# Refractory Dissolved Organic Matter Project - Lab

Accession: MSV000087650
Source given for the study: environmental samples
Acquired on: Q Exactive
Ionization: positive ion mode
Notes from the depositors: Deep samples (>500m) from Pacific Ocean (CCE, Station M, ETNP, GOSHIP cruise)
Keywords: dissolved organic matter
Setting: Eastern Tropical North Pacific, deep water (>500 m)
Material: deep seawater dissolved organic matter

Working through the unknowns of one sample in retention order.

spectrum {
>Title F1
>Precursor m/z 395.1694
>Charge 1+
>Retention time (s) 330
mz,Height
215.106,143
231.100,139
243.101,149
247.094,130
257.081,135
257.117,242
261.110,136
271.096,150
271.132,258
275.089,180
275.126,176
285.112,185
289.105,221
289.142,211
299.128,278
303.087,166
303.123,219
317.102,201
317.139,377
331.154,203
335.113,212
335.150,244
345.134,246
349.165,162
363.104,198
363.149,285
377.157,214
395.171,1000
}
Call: C20H27O8+; most likely C20H26O8 as [M+H]+. No structure assigned.
Peaks:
- 395.171: precursor
- 377.157: C20H25O7+ (H2O lost)
- 349.165: C19H25O6+ (CH2O2 lost)
- 299.128: C18H19O4+ (C2H8O4 lost)
- 289.142: C17H21O4+
- 289.105: C16H17O5+
- 275.126: C16H19O4+
- 275.089: C15H15O5+
- 271.132: C17H19O3+
- 261.110: C15H17O4+
- 257.117: C16H17O3+
- 243.101: C15H15O3+
- 231.100: C14H15O3+
- 215.106: C14H15O2+

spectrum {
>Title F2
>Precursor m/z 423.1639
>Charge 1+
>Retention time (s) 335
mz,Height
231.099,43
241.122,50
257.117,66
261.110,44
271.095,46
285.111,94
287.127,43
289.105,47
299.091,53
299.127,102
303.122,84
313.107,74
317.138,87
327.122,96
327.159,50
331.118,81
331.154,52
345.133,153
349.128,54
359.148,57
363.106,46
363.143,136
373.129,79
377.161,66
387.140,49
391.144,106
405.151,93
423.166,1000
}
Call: C21H27O9+; most likely C21H26O9 as [M+H]+. No structure assigned.
Peaks:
- 423.166: precursor
- 363.143: C19H23O7+ (C2H4O2 lost)
- 363.106: C18H19O8+ (C3H8O lost)
- 359.148: C20H23O6+ (CH2O2 + H2O lost)
- 349.128: C18H21O7+ (C3H6O2 lost)
- 345.133: C19H21O6+ (C2H6O3 lost)
- 331.154: C19H23O5+ (C2H4O4 lost)
- 327.159: C20H23O4+ (CH4O5 lost)
- 327.122: C19H19O5+ (C2H8O4 lost)
- 317.138: C18H21O5+
- 313.107: C18H17O5+
- 303.122: C17H19O5+
- 299.127: C18H19O4+
- 289.105: C16H17O5+
- 287.127: C17H19O4+
- 285.111: C17H17O4+
- 271.095: C16H15O4+
- 257.117: C16H17O3+
- 241.122: C16H17O2+
Candidates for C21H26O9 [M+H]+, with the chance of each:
- COC(=O)CC1OC(=O)C=C2C1C(O)C1OC(=O)C3(C)C1C2(C)C(O)C1(C)OC13C, p=0.07
- COC1C(=O)OC2OC34C(=O)OC5CC(C(C)(C)C)C21C53CC1OC(=O)C(C)C14O, p=0.03
- something else, p=0.90

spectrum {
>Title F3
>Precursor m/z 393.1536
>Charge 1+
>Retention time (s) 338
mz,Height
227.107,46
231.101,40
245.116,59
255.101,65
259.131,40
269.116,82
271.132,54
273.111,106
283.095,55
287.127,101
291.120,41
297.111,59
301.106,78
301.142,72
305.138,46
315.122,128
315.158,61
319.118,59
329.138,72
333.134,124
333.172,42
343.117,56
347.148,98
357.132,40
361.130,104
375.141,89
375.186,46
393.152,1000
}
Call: C20H25O8+; most likely C20H24O8 as [M+H]+. No structure assigned.
Peaks:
- 393.152: precursor
- 357.132: C20H21O6+ (2 H2O lost)
- 347.148: C19H23O6+ (CH2O2 lost)
- 343.117: C19H19O6+ (CH6O2 lost)
- 329.138: C19H21O5+ (CH2O2 + H2O lost)
- 315.158: C19H23O4+ (CH2O4 lost)
- 315.122: C18H19O5+ (C2H6O3 lost)
- 305.138: C17H21O5+ (C3H4O3 lost)
- 301.142: C18H21O4+ (C2H4O4 lost)
- 301.106: C17H17O5+ (C3H8O3 lost)
- 297.111: C18H17O4+ (C2H8O4 lost)
- 287.127: C17H19O4+
- 283.095: C17H15O4+
- 273.111: C16H17O4+
- 271.132: C17H19O3+
- 269.116: C17H17O3+
- 259.131: C16H19O3+
- 255.101: C16H15O3+
- 245.116: C15H17O3+
- 231.101: C14H15O3+

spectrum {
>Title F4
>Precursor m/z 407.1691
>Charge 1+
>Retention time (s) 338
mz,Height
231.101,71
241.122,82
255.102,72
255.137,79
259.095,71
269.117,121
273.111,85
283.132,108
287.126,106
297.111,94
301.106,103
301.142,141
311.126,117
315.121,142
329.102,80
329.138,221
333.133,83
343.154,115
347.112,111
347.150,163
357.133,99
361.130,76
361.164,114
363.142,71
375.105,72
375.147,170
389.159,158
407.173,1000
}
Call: Precursor loses CH2O2 to 361.164. No confident formula. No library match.

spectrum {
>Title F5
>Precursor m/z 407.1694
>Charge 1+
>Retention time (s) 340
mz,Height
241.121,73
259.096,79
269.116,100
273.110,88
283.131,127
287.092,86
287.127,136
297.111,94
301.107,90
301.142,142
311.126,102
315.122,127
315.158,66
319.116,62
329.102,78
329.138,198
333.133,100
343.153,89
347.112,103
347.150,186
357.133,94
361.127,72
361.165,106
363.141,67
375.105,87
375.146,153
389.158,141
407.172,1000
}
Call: Precursor loses H2O to 389.158, C2H6O to 361.127, CH2O2 + H2O to 343.153. No confident formula. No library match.

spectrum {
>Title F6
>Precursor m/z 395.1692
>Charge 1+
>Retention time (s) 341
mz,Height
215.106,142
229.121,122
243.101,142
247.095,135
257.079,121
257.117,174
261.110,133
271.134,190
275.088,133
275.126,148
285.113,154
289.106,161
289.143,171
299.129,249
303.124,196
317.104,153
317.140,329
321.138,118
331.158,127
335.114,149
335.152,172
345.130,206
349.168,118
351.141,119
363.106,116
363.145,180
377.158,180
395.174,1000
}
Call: Precursor loses H2O to 377.158, C6H12O6 to 215.106. No confident formula. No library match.

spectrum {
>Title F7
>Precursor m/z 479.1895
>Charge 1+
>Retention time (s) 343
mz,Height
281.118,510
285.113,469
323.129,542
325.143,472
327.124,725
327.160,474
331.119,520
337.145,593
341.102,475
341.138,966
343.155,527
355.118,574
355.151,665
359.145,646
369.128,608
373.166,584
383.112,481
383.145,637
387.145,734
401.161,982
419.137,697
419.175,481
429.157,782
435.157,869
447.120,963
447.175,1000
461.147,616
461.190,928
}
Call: Best ion formula, uncertain: C24H31O10+. A better scan would help confirm this.

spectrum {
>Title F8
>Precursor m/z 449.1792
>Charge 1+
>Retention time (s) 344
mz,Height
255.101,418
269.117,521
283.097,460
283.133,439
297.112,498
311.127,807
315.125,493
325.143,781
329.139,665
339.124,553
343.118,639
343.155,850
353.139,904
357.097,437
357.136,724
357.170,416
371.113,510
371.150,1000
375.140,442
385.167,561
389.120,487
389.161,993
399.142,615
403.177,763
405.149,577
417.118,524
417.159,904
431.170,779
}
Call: C23H29O9+; most likely C23H28O9 as [M+H]+. No structure assigned.

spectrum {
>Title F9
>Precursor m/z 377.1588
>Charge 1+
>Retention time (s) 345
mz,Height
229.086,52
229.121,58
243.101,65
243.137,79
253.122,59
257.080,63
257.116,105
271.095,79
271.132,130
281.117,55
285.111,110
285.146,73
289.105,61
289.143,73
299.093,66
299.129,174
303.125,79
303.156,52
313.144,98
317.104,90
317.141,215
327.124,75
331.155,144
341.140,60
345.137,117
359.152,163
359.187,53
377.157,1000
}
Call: C20H25O7+; most likely C20H24O7 as [M+H]+. No structure assigned.

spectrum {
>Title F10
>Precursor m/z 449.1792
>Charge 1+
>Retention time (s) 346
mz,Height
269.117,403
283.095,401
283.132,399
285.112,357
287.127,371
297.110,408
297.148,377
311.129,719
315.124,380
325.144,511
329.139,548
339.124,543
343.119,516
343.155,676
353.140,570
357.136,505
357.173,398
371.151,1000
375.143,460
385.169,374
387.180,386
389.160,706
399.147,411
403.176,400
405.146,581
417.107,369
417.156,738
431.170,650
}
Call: Best ion formula, uncertain: C23H29O9+. A better scan would help confirm this.

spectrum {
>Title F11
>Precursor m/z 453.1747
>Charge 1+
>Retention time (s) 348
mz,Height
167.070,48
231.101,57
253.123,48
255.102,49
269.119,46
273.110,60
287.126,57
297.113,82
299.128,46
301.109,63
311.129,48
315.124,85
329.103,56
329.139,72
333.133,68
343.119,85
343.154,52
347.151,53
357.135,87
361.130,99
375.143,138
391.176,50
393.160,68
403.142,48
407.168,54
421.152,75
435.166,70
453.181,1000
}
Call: Precursor loses CH2O2 to 407.168, C6H12O6 to 273.110. Small ions: 167.070 C9H11O3+. No confident formula. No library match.

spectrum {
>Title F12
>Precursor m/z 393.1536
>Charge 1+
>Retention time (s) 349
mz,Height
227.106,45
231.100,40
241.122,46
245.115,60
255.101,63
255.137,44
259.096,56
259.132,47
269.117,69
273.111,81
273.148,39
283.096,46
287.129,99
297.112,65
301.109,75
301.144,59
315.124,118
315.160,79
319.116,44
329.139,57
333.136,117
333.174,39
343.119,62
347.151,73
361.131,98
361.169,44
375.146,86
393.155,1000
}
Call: Best ion formula, uncertain: C20H25O8+. A better scan would help confirm this.

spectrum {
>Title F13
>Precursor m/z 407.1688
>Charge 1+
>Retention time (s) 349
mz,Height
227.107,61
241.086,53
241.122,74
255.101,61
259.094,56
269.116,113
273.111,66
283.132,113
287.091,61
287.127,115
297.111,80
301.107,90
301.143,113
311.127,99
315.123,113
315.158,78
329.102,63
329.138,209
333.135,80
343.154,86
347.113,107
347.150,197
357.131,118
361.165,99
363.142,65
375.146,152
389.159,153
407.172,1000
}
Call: No confident formula. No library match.

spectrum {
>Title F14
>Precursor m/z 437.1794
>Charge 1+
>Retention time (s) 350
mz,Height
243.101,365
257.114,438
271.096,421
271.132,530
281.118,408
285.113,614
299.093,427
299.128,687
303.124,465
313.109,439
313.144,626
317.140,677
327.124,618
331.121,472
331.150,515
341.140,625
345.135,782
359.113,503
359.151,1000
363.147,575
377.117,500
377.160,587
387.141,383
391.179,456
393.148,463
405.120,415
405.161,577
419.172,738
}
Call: Composition C22H29O9+; not identified further. A better scan would help confirm this.

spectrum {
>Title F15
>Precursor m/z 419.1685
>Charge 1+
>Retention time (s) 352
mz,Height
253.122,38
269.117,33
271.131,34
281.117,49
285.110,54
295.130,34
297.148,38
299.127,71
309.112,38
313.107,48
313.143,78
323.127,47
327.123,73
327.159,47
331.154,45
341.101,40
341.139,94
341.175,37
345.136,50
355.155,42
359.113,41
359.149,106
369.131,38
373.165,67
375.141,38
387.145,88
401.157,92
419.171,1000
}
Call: Precursor loses H2O to 401.157. No confident formula. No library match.

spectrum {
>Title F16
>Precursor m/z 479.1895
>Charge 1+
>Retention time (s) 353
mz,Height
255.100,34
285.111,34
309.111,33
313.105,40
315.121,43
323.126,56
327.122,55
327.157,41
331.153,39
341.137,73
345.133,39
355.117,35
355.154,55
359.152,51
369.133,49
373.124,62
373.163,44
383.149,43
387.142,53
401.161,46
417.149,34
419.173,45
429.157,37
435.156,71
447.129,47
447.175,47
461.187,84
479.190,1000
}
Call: Best ion formula, uncertain: C24H31O10+. A better scan would help confirm this.
Peaks:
- 479.190: precursor
- 387.142: C21H23O7+ (C3H8O3 lost)
- 373.163: C21H25O6+
- 369.133: C21H21O6+
- 355.154: C21H23O5+
- 341.137: C20H21O5+
- 331.153: C19H23O5+
- 327.157: C20H23O4+
- 327.122: C19H19O5+
- 315.121: C18H19O5+
- 313.105: C18H17O5+
- 285.111: C17H17O4+
- 255.100: C16H15O3+

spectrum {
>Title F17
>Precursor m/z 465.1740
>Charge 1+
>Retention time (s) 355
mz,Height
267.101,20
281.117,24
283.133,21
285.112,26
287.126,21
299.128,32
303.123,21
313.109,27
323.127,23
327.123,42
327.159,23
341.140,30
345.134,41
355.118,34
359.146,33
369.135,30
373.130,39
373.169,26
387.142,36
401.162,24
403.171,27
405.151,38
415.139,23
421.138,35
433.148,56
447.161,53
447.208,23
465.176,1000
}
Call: Best ion formula, uncertain: C23H29O10+.

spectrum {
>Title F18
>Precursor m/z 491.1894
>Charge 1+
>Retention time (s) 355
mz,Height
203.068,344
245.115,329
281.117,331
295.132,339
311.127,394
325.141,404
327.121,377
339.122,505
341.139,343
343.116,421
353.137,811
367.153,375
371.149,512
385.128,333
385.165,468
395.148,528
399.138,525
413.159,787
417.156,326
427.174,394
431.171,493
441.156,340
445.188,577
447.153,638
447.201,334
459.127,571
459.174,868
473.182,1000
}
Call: Best ion formula, uncertain: C25H31O10+.
Peaks:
- 427.174: C24H27O7+ (CH2O2 + H2O lost)
- 413.159: C23H25O7+ (C2H6O3 lost)
- 395.148: C23H23O6+ (C2H8O4 lost)
- 385.128: C21H21O7+
- 371.149: C21H23O6+
- 367.153: C22H23O5+
- 353.137: C21H21O5+
- 343.116: C19H19O6+
- 339.122: C20H19O5+
- 327.121: C19H19O5+
- 325.141: C20H21O4+
- 311.127: C19H19O4+
- 295.132: C19H19O3+
- 281.117: C18H17O3+
- 245.115: C15H17O3+

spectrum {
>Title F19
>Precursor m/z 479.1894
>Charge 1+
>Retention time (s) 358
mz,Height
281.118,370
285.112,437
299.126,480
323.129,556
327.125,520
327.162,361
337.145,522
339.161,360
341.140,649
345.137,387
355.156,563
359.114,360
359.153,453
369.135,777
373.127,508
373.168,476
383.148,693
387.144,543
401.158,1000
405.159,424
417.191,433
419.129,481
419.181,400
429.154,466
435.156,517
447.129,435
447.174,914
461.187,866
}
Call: Composition C24H31O10+; not identified further. A better scan would help confirm this.
